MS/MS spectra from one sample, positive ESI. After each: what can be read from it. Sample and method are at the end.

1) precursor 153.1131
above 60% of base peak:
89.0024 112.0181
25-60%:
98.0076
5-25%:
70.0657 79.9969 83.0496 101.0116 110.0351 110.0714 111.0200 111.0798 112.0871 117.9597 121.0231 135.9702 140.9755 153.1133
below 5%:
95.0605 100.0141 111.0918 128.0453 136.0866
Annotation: Best ion formula, uncertain: C7H13N4+. Some main peaks are unassigned, so the spectrum may be mixed. RT 221 s.

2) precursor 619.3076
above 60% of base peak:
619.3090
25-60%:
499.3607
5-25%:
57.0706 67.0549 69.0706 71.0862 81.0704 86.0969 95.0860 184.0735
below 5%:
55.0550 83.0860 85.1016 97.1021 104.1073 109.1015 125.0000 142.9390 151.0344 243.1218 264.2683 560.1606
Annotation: By mass alone: 109.1015 C8H13+, 104.1073 C5H14NO+, 97.1021 C7H13+, 95.0860 C7H11+, 86.0969 C5H12N+, 85.1016 C6H13+, 83.0860 C6H11+, 81.0704 C6H9+, 71.0862 C5H11+, 69.0706 C5H9+, 67.0549 C5H7+, 57.0706 C4H9+, 55.0550 C4H7+. RT 218 s.

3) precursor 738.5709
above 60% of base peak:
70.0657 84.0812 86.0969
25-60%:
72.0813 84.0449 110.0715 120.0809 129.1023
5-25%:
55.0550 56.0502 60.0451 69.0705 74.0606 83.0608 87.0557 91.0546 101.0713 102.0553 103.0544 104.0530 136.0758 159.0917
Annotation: By mass alone: 159.0917 C10H11N2+, 120.0809 C8H10N+, 103.0544 C8H7+, 102.0553 C4H8NO2+, 101.0713 C4H9N2O+, 91.0546 C7H7+, 87.0557 C3H7N2O+, 86.0969 C5H12N+, 84.0812 C5H10N+, 84.0449 C4H6NO+, 83.0608 C4H7N2+, 74.0606 C3H8NO+, 72.0813 C4H10N+, 70.0657 C4H8N+, 69.0705 C5H9+, 60.0451 C2H6NO+, 56.0502 C3H6N+, 55.0550 C4H7+. RT 156 s.

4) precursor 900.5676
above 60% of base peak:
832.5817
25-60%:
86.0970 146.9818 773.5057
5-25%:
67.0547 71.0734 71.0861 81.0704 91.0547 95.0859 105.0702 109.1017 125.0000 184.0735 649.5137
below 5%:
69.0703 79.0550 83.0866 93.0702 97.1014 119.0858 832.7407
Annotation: By mass alone: 109.1017 C8H13+, 105.0702 C8H9+, 95.0859 C7H11+, 91.0547 C7H7+, 86.0970 C5H12N+, 81.0704 C6H9+, 71.0861 C5H11+, 67.0547 C5H7+. RT 334 s.

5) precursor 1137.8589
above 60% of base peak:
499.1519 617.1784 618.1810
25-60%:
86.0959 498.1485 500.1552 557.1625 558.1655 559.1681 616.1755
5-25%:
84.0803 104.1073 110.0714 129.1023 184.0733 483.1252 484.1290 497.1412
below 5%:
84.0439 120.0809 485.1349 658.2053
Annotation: By mass alone: 110.0714 C5H8N3+, 104.1073 C5H14NO+, 86.0959 C5H12N+, 84.0803 C5H10N+. RT 173 s.

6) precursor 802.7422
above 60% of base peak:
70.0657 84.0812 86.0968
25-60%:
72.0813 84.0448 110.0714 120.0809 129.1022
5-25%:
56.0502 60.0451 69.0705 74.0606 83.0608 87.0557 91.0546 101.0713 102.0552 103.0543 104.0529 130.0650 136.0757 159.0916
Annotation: By mass alone: 159.0916 C10H11N2+, 130.0650 C9H8N+, 120.0809 C8H10N+, 103.0543 C8H7+, 102.0552 C4H8NO2+, 101.0713 C4H9N2O+, 91.0546 C7H7+, 87.0557 C3H7N2O+, 86.0968 C5H12N+, 84.0812 C5H10N+, 84.0448 C4H6NO+, 83.0608 C4H7N2+, 74.0606 C3H8NO+, 72.0813 C4H10N+, 70.0657 C4H8N+, 69.0705 C5H9+, 60.0451 C2H6NO+, 56.0502 C3H6N+. RT 155 s.

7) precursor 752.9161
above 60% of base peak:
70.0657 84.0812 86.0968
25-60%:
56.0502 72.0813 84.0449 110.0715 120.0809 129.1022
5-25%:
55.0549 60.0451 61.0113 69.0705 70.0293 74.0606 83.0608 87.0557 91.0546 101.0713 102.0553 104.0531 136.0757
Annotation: By mass alone: 120.0809 C8H10N+, 102.0553 C4H8NO2+, 101.0713 C4H9N2O+, 91.0546 C7H7+, 87.0557 C3H7N2O+, 86.0968 C5H12N+, 84.0812 C5H10N+, 84.0449 C4H6NO+, 83.0608 C4H7N2+, 74.0606 C3H8NO+, 72.0813 C4H10N+, 70.0657 C4H8N+, 70.0293 C3H4NO+, 69.0705 C5H9+, 60.0451 C2H6NO+, 56.0502 C3H6N+, 55.0549 C4H7+. RT 155 s.

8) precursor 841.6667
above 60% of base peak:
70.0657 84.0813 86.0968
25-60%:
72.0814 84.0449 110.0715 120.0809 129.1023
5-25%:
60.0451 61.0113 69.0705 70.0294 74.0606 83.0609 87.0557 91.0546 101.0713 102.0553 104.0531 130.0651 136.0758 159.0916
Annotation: By mass alone: 159.0916 C10H11N2+, 130.0651 C9H8N+, 120.0809 C8H10N+, 102.0553 C4H8NO2+, 101.0713 C4H9N2O+, 91.0546 C7H7+, 87.0557 C3H7N2O+, 86.0968 C5H12N+, 84.0813 C5H10N+, 84.0449 C4H6NO+, 83.0609 C4H7N2+, 74.0606 C3H8NO+, 72.0814 C4H10N+, 70.0657 C4H8N+, 70.0294 C3H4NO+, 69.0705 C5H9+, 60.0451 C2H6NO+. RT 351 s.

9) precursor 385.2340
above 60% of base peak:
67.0549 [C5H7+] 79.0548 [C6H7+] 91.0547 [C7H7+] 93.0703 [C7H9+] 385.2336 [C22H34NaO4+ precursor]
25-60%:
81.0704 [C6H9+] 95.0860 [C7H11+] 105.0702 [C8H9+] 107.0857 [C8H11+] 117.0701 [C9H9+] 119.0857 [C9H11+] 131.0856 [C10H11+]
5-25%:
53.0393 [C4H5+] 55.0550 [C4H7+] 57.0343 [C3H5O+] 69.0705 [C5H9+] 95.0496 [C6H7O+] 121.1013 [C9H13+] 129.0697 [C10H9+] 133.1012 [C10H13+] 143.0855 [C11H11+] 145.1013 [C11H13+]
Annotation: Best ion formula, uncertain: C22H34NaO4+. Estimated probability 0.68. RT 174 s.

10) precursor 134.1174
above 60% of base peak:
72.0814 [C4H10N+ loss of C2H6O2]
5-25%:
70.0657 [C4H8N+ loss of C2H8O2] 88.0761 [C4H10NO+ loss of C2H6O] 93.0451 102.0918 [C5H12NO+ loss of CH4O] 107.0604 134.1175 [C6H16NO2+ precursor]
below 5%:
50.9562 64.0135 74.0241 88.0222 98.0969 116.1072 [C6H14NO+ loss of H2O]
Annotation: Best ion formula, uncertain: C6H16NO2+. This spectrum alone may not be enough to confirm it. Estimated probability 0.77. RT 220 s.

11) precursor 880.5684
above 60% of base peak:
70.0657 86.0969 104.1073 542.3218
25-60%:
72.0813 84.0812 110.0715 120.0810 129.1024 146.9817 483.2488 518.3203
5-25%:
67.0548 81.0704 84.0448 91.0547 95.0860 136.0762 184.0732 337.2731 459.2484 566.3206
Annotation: By mass alone: 136.0762 C8H10NO+, 120.0810 C8H10N+, 104.1073 C5H14NO+, 95.0860 C7H11+, 91.0547 C7H7+, 86.0969 C5H12N+, 84.0812 C5H10N+, 84.0448 C4H6NO+, 81.0704 C6H9+, 72.0813 C4H10N+, 70.0657 C4H8N+, 67.0548 C5H7+. RT 174 s.

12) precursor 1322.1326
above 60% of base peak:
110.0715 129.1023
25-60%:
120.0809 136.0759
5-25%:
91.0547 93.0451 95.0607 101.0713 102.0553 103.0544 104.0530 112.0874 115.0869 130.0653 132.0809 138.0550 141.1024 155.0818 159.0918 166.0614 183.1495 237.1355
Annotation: By mass alone: 159.0918 C10H11N2+, 132.0809 C9H10N+, 130.0653 C9H8N+, 120.0809 C8H10N+, 115.0869 C5H11N2O+, 103.0544 C8H7+, 102.0553 C4H8NO2+, 101.0713 C4H9N2O+, 95.0607 C5H7N2+, 93.0451 C5H5N2+, 91.0547 C7H7+. RT 156 s.

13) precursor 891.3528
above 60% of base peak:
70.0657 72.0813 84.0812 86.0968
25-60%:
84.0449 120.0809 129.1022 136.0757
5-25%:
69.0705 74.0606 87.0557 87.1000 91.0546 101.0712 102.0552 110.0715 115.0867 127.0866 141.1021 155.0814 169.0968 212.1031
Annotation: By mass alone: 120.0809 C8H10N+, 115.0867 C5H11N2O+, 102.0552 C4H8NO2+, 101.0712 C4H9N2O+, 91.0546 C7H7+, 87.0557 C3H7N2O+, 86.0968 C5H12N+, 84.0812 C5H10N+, 84.0449 C4H6NO+, 74.0606 C3H8NO+, 72.0813 C4H10N+, 70.0657 C4H8N+, 69.0705 C5H9+. RT 159 s.

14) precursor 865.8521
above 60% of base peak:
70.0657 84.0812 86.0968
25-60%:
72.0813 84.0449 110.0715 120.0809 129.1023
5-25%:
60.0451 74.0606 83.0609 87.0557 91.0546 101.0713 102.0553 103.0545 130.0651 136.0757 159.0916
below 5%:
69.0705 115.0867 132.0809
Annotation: By mass alone: 159.0916 C10H11N2+, 130.0651 C9H8N+, 120.0809 C8H10N+, 103.0545 C8H7+, 102.0553 C4H8NO2+, 101.0713 C4H9N2O+, 91.0546 C7H7+, 87.0557 C3H7N2O+, 86.0968 C5H12N+, 84.0812 C5H10N+, 84.0449 C4H6NO+, 83.0609 C4H7N2+, 74.0606 C3H8NO+, 72.0813 C4H10N+, 70.0657 C4H8N+, 60.0451 C2H6NO+. RT 158 s.

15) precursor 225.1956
above 60% of base peak:
225.1961 [C13H25N2O+ precursor]
25-60%:
100.1125 [C6H14N+]
5-25%:
55.0550 [C4H7+] 61.0404 67.0548 [C5H7+] 81.0704 [C6H9+] 83.0860 [C6H11+] 95.0858 [C7H11+] 109.1016 [C8H13+] 143.1177 [C7H15N2O+ loss of C6H10] 189.1635
below 5%:
57.0705 [C4H9+] 69.0705 [C5H9+] 93.0703 [C7H9+] 97.1016 [C7H13+] 105.0702 [C8H9+] 107.0857 [C8H11+] 119.0856 [C9H11+] 121.1013 [C9H13+] 123.0806 [C8H11O+] 207.1382 207.1740
Annotation: [M+H]+ of C13H24N2O; a weak lead is Dicyclohexylurea, O=C(NC1CCCCC1)NC1CCCCC1 or something close to it. Estimated probability 0.61. RT 164 s.
Chance of each structure for C13H24N2O [M+H]+: Dicyclohexylurea, O=C(NC1CCCCC1)NC1CCCCC1 (0.25) | something else (0.75)

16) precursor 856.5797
above 60% of base peak:
86.0969 [C5H12N+] 146.9818 [C2H5NaO4P+] 673.5154 797.5067 [C45H75NaO8P+ loss of C3H9N]
25-60%:
124.9376 184.0731 769.4733
5-25%:
67.0549 [C5H7+] 69.0705 [C5H9+] 71.0735 71.0862 [C5H11+] 79.0548 [C6H7+] 81.0703 [C6H9+] 91.0547 [C7H7+] 93.0702 [C7H9+] 95.0859 [C7H11+] 125.0000 142.9483 463.2186 465.2341 485.2033 788.5123
Annotation: Likely formula C48H84NO8P ([M+Na]+, ion C48H84NNaO8P+). Class: Glycerophospholipids. Estimated probability 0.89. RT 334 s.

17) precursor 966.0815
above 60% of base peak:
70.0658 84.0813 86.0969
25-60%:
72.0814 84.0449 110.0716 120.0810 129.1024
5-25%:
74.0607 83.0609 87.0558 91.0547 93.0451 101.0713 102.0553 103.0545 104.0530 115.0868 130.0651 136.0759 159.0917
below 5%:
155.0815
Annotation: By mass alone: 159.0917 C10H11N2+, 130.0651 C9H8N+, 120.0810 C8H10N+, 115.0868 C5H11N2O+, 103.0545 C8H7+, 102.0553 C4H8NO2+, 101.0713 C4H9N2O+, 93.0451 C5H5N2+, 91.0547 C7H7+, 87.0558 C3H7N2O+, 86.0969 C5H12N+, 84.0813 C5H10N+, 84.0449 C4H6NO+, 83.0609 C4H7N2+, 74.0607 C3H8NO+, 72.0814 C4H10N+, 70.0658 C4H8N+. RT 159 s.

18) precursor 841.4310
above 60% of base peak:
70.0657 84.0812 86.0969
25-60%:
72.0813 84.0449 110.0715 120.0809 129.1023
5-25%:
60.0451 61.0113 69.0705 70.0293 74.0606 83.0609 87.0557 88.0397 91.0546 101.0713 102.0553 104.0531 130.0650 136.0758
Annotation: By mass alone: 130.0650 C9H8N+, 120.0809 C8H10N+, 102.0553 C4H8NO2+, 101.0713 C4H9N2O+, 91.0546 C7H7+, 88.0397 C3H6NO2+, 87.0557 C3H7N2O+, 86.0969 C5H12N+, 84.0812 C5H10N+, 84.0449 C4H6NO+, 83.0609 C4H7N2+, 74.0606 C3H8NO+, 72.0813 C4H10N+, 70.0657 C4H8N+, 70.0293 C3H4NO+, 69.0705 C5H9+, 60.0451 C2H6NO+. RT 159 s.

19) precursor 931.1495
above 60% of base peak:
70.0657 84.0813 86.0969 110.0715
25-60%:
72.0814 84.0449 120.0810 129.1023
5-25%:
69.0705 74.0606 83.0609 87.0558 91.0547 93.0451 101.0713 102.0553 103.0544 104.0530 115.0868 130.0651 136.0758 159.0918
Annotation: By mass alone: 159.0918 C10H11N2+, 130.0651 C9H8N+, 120.0810 C8H10N+, 115.0868 C5H11N2O+, 103.0544 C8H7+, 102.0553 C4H8NO2+, 101.0713 C4H9N2O+, 93.0451 C5H5N2+, 91.0547 C7H7+, 87.0558 C3H7N2O+, 86.0969 C5H12N+, 84.0813 C5H10N+, 84.0449 C4H6NO+, 83.0609 C4H7N2+, 74.0606 C3H8NO+, 72.0814 C4H10N+, 70.0657 C4H8N+, 69.0705 C5H9+. RT 345 s.

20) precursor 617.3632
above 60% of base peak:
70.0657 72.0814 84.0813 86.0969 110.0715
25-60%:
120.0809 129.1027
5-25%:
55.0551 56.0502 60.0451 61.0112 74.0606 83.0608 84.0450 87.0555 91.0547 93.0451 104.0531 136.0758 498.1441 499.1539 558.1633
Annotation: By mass alone: 129.1027 C6H13N2O+, 120.0809 C8H10N+, 93.0451 C5H5N2+, 91.0547 C7H7+, 87.0555 C3H7N2O+, 86.0969 C5H12N+, 84.0813 C5H10N+, 84.0450 C4H6NO+, 83.0608 C4H7N2+, 74.0606 C3H8NO+, 72.0814 C4H10N+, 70.0657 C4H8N+, 60.0451 C2H6NO+, 56.0502 C3H6N+, 55.0551 C4H7+. RT 346 s.

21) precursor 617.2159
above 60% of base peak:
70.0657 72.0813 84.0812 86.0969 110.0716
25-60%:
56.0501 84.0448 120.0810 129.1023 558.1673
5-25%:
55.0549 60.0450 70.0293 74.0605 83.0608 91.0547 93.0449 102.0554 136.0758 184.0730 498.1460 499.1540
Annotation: By mass alone: 120.0810 C8H10N+, 102.0554 C4H8NO2+, 93.0449 C5H5N2+, 91.0547 C7H7+, 86.0969 C5H12N+, 84.0812 C5H10N+, 84.0448 C4H6NO+, 83.0608 C4H7N2+, 74.0605 C3H8NO+, 72.0813 C4H10N+, 70.0657 C4H8N+, 70.0293 C3H4NO+, 60.0450 C2H6NO+, 56.0501 C3H6N+, 55.0549 C4H7+. RT 350 s.

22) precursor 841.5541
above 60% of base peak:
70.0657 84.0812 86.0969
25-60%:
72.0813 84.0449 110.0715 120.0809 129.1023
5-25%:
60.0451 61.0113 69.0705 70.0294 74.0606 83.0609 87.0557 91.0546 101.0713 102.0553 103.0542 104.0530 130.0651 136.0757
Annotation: By mass alone: 130.0651 C9H8N+, 120.0809 C8H10N+, 103.0542 C8H7+, 102.0553 C4H8NO2+, 101.0713 C4H9N2O+, 91.0546 C7H7+, 87.0557 C3H7N2O+, 86.0969 C5H12N+, 84.0812 C5H10N+, 84.0449 C4H6NO+, 83.0609 C4H7N2+, 74.0606 C3H8NO+, 72.0813 C4H10N+, 70.0657 C4H8N+, 70.0294 C3H4NO+, 69.0705 C5H9+, 60.0451 C2H6NO+. RT 159 s.

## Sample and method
Species: Golden Syrian hamster
MS platform: Q Exactive Plus
Study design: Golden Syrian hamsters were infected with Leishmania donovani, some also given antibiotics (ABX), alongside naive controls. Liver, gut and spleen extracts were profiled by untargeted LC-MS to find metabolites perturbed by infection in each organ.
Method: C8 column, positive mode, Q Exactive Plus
Material: liver
Health: uninfected
Treatment: antibiotics
Data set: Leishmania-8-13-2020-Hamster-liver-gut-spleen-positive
